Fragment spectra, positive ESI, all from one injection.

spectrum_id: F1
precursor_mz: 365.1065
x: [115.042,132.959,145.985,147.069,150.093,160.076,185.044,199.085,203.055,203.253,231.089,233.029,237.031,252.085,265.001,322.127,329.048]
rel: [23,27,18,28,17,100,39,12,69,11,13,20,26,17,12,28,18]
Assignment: Precursor loses C6H10O5 to 203.055, C6H12O6 to 185.044. Retention 0.3 min.

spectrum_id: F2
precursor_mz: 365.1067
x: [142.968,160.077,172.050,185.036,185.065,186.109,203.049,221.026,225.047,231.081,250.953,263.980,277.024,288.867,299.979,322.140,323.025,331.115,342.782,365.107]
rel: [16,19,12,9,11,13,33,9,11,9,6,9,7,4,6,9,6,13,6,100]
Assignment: Ion formula probably C12H22NaO11+. This scan alone may not settle the call. Retention 0.4 min.

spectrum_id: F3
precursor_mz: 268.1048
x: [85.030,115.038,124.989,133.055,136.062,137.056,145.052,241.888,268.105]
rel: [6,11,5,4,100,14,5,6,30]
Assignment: Likely formula C10H13N5O4 ([M+H]+, ion C10H14N5O4+). Retention 0.5 min.
Possible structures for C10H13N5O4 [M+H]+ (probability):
- 36% Adenosine, Nc1ncnc2c1ncn2C1OC(CO)C(O)C1O
- 5% 2-(hydroxymethyl)-5-(2-imino-1H-purin-9-yl)oxolane-3,4-diol, N=c1nc2c(c[nH]1)ncn2C1OC(CO)C(O)C1O
- 59% other
Fragment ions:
- 115.038 C5H7O3+
- 136.062 C5H6N5+
- 137.056 C3H9N2O4+
- 268.105 precursor

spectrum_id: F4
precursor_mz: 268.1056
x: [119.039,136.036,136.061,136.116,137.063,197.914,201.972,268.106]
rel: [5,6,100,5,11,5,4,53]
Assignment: No confident match or formula. Retention 0.5 min.

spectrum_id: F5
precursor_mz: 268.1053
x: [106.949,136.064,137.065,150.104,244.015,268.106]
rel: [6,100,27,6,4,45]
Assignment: [M+H]+ of C10H13N5O4; a weak lead is Adenosine, Nc1ncnc2c1ncn2C1OC(CO)C(O)C1O or something close to it. Retention 0.5 min.
Possible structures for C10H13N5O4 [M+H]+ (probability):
- 33% Adenosine, Nc1ncnc2c1ncn2C1OC(CO)C(O)C1O
- 6% 2-(6-aminopurin-9-yl)-5-methoxyoxolane-3,4-diol, COC1OC(n2cnc3c(N)ncnc32)C(O)C1O
- 61% other

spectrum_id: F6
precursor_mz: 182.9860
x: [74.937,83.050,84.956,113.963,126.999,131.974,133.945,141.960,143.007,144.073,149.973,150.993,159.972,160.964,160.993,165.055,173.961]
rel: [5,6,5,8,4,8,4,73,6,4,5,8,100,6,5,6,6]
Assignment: Likely inorganic or metal-containing ion. Retention 0.9 min.

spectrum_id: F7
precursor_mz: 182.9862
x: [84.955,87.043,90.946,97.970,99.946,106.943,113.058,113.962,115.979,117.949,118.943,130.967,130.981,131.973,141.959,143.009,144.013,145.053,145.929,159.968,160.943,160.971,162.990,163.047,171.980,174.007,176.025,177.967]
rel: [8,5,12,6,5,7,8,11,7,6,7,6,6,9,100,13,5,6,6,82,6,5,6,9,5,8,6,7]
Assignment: Likely inorganic or metal-containing ion. This scan alone may not settle the call. Retention 0.9 min.

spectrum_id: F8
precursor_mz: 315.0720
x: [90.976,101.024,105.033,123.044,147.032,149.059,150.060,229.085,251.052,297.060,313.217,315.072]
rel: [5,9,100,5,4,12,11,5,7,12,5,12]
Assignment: [M+H]+ of C13H14O9; best candidate, uncertain: 2-benzoyloxy-3,4,5-trihydroxyhexanedioic acid, O=C(OC(C(=O)O)C(O)C(O)C(O)C(=O)O)c1ccccc1. Retention 1.2 min.
Possible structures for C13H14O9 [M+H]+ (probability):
- 63% 2-benzoyloxy-3,4,5-trihydroxyhexanedioic acid, O=C(OC(C(=O)O)C(O)C(O)C(O)C(=O)O)c1ccccc1
- 37% other
Fragment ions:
- 101.024 C4H5O3+
- 105.033 C7H5O+
- 123.044 C7H7O2+
- 149.059 C9H9O2+
- 297.060 C13H13O8+ (loss of H2O)
- 315.072 precursor

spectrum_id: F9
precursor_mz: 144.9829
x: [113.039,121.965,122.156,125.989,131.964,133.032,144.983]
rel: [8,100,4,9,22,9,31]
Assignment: Ion formula probably C5H2N2NaS+. Some main peaks are unassigned, so the spectrum may be mixed. Retention 1.2 min.

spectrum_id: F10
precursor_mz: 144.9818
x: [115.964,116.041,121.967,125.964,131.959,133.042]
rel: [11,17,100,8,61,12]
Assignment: Likely inorganic or metal-containing ion. Retention 1.2 min.

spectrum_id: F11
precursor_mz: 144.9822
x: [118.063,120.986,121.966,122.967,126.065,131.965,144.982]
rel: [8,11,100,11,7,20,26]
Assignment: Likely inorganic or metal-containing ion. Retention 1.2 min.

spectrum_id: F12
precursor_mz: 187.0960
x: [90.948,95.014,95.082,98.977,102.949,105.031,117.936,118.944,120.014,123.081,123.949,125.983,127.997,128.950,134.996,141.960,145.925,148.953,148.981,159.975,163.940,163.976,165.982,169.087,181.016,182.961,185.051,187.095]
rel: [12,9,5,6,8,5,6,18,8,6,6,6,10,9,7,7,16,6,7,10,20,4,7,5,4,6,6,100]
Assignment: Ion formula probably C9H15O4+. The call may need more than this one scan. Retention 1.2 min.

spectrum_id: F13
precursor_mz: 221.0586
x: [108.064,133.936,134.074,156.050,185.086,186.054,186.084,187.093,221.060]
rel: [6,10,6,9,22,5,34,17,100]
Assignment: The ion is C10H10ClN4+. This scan alone may not settle the call. Retention 1.3 min.

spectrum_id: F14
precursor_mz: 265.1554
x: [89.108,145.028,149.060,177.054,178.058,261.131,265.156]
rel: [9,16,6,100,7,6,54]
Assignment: [M+H]+ of C14H20N2O3; probably Feruloylputrescine, COc1cc(C=CC(=O)NCCCCN)ccc1O or a near isomer. This scan alone may not settle the call. Retention 1.3 min.
Possible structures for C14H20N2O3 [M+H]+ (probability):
- 42% Feruloylputrescine, COc1cc(C=CC(=O)NCCCCN)ccc1O
- 16% COc1ccc(C=CC(=O)NCCCCN)cc1O
- 42% other
Fragment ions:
- 89.108 C4H13N2+
- 145.028 C9H5O2+
- 149.060 C9H9O2+
- 177.054 C10H9O3+ (loss of C4H12N2)
- 265.156 precursor

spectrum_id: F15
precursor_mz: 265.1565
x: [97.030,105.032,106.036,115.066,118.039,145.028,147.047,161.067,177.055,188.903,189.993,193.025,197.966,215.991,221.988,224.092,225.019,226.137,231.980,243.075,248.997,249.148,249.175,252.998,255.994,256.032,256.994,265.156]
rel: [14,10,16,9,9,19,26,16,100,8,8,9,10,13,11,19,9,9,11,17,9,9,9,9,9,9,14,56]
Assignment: The ion is C14H21N2O3+. This scan alone may not settle the call. Retention 1.4 min.

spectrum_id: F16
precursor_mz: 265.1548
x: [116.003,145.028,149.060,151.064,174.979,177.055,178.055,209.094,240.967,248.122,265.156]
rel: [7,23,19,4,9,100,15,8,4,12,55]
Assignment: [M+H]+ of C14H20N2O3; best candidate, uncertain: Feruloylputrescine, COc1cc(C=CC(=O)NCCCCN)ccc1O. Retention 1.5 min.
Possible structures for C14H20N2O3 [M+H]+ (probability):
- 51% Feruloylputrescine, COc1cc(C=CC(=O)NCCCCN)ccc1O
- 49% other
Fragment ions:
- 145.028 C9H5O2+
- 149.060 C9H9O2+
- 177.055 C10H9O3+ (loss of C4H12N2)
- 265.156 precursor

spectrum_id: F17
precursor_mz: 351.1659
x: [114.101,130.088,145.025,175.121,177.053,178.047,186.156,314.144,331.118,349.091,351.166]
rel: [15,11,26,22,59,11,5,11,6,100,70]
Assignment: Likely formula C16H22N4O5 ([M+H]+, ion C16H23N4O5+). This scan alone may not settle the call. Retention 1.5 min.
Possible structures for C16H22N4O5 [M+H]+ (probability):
- 12% COc1cc(C=CC(=O)NC(CCCNC(=N)N)C(=O)O)ccc1O (in silico)
- 88% other
Fragment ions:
- 114.101 C5H12N3+
- 145.025 C4H5N2O4+
- 351.166 precursor

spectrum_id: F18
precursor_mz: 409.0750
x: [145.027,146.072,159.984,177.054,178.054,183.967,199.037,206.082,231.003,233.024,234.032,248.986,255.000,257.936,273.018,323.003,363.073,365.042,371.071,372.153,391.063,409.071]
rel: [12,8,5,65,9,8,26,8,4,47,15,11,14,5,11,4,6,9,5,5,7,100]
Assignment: [M+Na]+ of C16H18O11; best candidate, uncertain: O-Feruloylgalactaric acid, COc1cc(C=CC(=O)OC(C(=O)O)C(O)C(O)C(O)C(=O)O)ccc1O. Retention 1.5 min.
Possible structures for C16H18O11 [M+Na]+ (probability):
- 65% O-Feruloylgalactaric acid, COc1cc(C=CC(=O)OC(C(=O)O)C(O)C(O)C(O)C(=O)O)ccc1O
- 35% other
Fragment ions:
- 145.027 C7H6NaO2+
- 177.054 C10H9O3+
- 255.000 C6H7O11+
- 391.063 C16H16NaO10+ (loss of H2O)
- 409.071 precursor

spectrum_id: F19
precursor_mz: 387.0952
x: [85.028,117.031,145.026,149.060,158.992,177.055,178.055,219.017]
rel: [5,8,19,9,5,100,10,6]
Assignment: [M+H]+ of C16H18O11, probably O-Feruloylgalactaric acid, COc1cc(C=CC(=O)OC(C(=O)O)C(O)C(O)C(O)C(=O)O)ccc1O. Another ion of the same compound would help confirm this. Retention 1.5 min.
Fragment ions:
- 85.028 C4H5O2+
- 149.060 C9H9O2+ from *C=Cc1ccc(O)c(OC)c1
- 158.992 C5H3O6+
- 177.055 C10H9O3+ feruloyl acylium

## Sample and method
Organism or sample type: Citrus sinensis
Mass spectrometer: maXis 4G
Preparation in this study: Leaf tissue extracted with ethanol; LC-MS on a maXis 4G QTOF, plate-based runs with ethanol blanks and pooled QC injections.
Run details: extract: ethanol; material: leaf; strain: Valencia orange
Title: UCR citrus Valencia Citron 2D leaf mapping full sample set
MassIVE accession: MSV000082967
